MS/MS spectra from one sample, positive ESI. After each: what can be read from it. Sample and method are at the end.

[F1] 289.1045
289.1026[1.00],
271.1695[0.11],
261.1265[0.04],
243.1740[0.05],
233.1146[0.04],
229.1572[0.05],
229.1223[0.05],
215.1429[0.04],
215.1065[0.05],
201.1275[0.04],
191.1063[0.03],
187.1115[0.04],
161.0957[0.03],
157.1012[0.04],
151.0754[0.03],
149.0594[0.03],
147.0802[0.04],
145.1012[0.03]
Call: Low-mass fragments fit 157.1012 C12H13+, 151.0754 C9H11O2+, 145.1012 C11H13+. Observed at 15.1 min.

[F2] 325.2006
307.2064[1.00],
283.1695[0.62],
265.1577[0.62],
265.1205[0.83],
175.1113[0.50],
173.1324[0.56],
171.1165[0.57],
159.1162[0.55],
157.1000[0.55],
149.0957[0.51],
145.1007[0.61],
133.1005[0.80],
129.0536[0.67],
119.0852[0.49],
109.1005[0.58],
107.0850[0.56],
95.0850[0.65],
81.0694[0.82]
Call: Tentative composition C18H29O5+. Observed at 15.2 min.
Fragment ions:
  175.1113 = C12H15O+ (C6H14O4 lost)
  173.1324 = C13H17+ (C5H12O5 lost)
  171.1165 = C13H15+ (C5H14O5 lost)
  159.1162 = C12H15+ (C6H14O5 lost)
  157.1000 = C12H13+ (C6H16O5 lost)
  149.0957 = C10H13O+ (C8H16O4 lost)
  145.1007 = C11H13+ (C7H16O5 lost)
  133.1005 = C10H13+ (C8H16O5 lost)
  129.0536 = C6H9O3+ (C12H20O2 lost)
  119.0852 = C9H11+
  109.1005 = C8H13+
  107.0850 = C8H11+
  95.0850 = C7H11+
  81.0694 = C6H9+

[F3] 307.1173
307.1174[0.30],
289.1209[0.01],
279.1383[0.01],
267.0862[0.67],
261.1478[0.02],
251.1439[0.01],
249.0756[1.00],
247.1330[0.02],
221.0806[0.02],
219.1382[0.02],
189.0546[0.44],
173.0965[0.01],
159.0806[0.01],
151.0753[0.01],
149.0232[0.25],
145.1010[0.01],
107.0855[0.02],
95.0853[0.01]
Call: Tentative composition C16H19O6+. Observed at 15.2 min.
Fragment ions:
  307.1174 = C16H19O6+ precursor
  267.0862 = C13H15O6+ (C3H4 lost)
  249.0756 = C13H13O5+ (C3H6O lost)
  189.0546 = C11H9O3+ (C5H10O3 lost)
  149.0232 = C8H5O3+ (C8H14O3 lost)

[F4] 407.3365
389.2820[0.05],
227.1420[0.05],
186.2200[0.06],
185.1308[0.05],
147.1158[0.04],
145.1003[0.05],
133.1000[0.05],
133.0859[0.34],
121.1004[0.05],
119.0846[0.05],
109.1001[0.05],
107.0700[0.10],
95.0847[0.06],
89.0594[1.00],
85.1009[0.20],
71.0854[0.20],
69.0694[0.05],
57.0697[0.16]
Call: Tentatively Laureth-5, CCCCCCCCCCCCOCCOCCOCCOCCOCCO or a related isomer (C22H46O6, [M+H]+). Observed at 19.8 min.
Structure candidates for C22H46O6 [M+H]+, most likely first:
  Laureth-5, CCCCCCCCCCCCOCCOCCOCCOCCOCCO: 36%
  CCCCCCCCC(C)CCOCCOCCOCCOCCOCCO: 6%
  none of these: 58%
Fragment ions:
  147.1158 = C11H15+
  145.1003 = C11H13+
  133.1000 = C10H13+
  121.1004 = C9H13+
  119.0846 = C9H11+
  109.1001 = C8H13+
  107.0700 = C4H11O3+
  95.0847 = C7H11+
  85.1009 = C6H13+
  71.0854 = C5H11+
  69.0694 = C5H9+
  57.0697 = C4H9+

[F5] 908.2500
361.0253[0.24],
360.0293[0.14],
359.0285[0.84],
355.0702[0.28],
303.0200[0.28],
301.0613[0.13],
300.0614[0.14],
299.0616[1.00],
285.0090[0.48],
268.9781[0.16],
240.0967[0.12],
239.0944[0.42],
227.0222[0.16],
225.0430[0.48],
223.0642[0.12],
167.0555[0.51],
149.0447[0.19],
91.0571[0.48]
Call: Likely siloxane background ion. Observed at 23.5 min.

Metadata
Source given for the study: environmental samples
Acquired on: Q Exactive
Study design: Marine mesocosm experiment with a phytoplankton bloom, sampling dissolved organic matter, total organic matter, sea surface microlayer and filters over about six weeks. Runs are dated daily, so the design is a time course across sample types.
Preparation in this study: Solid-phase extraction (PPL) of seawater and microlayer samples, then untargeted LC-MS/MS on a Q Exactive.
Material: dissolved organic matter
Extract: solid-phase extraction (PPL)
Setting: seaspray mesocosm
Project: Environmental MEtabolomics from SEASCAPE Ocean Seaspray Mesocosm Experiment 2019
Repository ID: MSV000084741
